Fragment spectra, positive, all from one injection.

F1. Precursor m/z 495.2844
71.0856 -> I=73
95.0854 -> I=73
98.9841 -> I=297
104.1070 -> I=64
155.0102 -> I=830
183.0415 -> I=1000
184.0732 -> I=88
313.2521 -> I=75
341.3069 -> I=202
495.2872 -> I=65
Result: Tentative composition C29H39N2O5+. The call may need more than this one scan. RT 422 s.

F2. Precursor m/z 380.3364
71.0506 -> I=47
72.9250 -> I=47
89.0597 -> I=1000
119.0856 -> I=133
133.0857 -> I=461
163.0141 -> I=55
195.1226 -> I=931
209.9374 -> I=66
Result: [M+NH4]+ of C20H42O5; a weak lead is 3,6,9,12-Tetraoxatetracosan-1-ol, CCCCCCCCCCCCOCCOCCOCCOCCO or something close to it. RT 423 s.
Ranked candidates for C20H42O5 [M+NH4]+: 3,6,9,12-Tetraoxatetracosan-1-ol, CCCCCCCCCCCCOCCOCCOCCOCCO: 67% | 2-[2-[2-(2-dodecan-2-yloxyethoxy)ethoxy]ethoxy]ethanol, CCCCCCCCCCC(C)OCCOCCOCCOCCO: 9% | 2-[2-[2-(2-dodecan-3-yloxyethoxy)ethoxy]ethoxy]ethanol, CCCCCCCCCC(CC)OCCOCCOCCOCCO: 6% | something else: 18%
Annotated peaks: 119.0856: C9H11+ | 195.1226: C8H19O5+ (C12H27N lost)

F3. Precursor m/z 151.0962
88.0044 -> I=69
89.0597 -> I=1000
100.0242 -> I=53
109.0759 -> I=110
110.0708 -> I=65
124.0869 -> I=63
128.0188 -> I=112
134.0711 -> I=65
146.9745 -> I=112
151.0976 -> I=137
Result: [M+H]+ of C6H14O4, probably Triethylene glycol, OCCOCCOCCO. RT 423 s.
Ranked candidates for C6H14O4 [M+H]+: Triethylene glycol, OCCOCCOCCO: 82% | something else: 18%
Annotated peaks: 89.0597: C4H9O2+ (*CCOCCO) | 151.0976: C6H15O4+ (precursor)

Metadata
Source: Mus musculus
Instrument: Q Exactive
Preparation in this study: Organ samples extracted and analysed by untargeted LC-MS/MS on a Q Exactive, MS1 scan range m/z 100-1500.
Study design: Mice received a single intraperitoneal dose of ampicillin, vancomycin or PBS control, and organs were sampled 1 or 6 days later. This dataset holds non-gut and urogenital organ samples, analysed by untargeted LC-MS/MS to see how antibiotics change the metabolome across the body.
Sample metadata: material: lung; sex: female
Study: ABX 3D Mouse Plates 22-28
Accession: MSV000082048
